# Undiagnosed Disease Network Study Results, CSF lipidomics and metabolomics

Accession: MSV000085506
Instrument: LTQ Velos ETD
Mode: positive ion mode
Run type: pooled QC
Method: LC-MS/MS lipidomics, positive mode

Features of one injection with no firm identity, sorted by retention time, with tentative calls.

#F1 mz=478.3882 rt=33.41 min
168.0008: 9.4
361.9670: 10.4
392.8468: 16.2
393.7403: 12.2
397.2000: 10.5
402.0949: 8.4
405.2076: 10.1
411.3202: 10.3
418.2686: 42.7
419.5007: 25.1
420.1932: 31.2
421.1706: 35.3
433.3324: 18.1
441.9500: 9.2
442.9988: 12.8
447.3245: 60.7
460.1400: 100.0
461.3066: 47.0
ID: Best ion formula, uncertain: C29H52NO4+. A better scan would help confirm this. Much of the strong signal is not assigned to this ion.

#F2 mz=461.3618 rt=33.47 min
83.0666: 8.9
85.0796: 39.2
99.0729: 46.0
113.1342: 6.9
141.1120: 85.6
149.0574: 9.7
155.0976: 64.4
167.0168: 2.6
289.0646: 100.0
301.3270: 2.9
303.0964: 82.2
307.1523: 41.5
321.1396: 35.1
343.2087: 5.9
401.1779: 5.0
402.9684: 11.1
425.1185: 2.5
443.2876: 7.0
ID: Best ion formula, uncertain: C29H49O4+. This ion alone may not settle the call. Much of the strong signal is not assigned to this ion.

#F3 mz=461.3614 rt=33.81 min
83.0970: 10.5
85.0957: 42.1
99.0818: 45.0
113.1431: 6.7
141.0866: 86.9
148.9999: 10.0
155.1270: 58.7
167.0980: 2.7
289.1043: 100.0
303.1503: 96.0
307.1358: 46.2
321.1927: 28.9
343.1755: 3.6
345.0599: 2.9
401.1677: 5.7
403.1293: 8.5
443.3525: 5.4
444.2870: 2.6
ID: Best ion formula, uncertain: C29H49O4+. This ion alone may not settle the call. Much of the strong signal is not assigned to this ion.

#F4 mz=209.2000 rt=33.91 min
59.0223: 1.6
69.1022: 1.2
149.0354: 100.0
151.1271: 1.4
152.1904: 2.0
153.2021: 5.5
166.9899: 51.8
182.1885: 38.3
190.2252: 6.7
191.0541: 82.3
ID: Reads as siloxane background ion. A better scan would help confirm this.
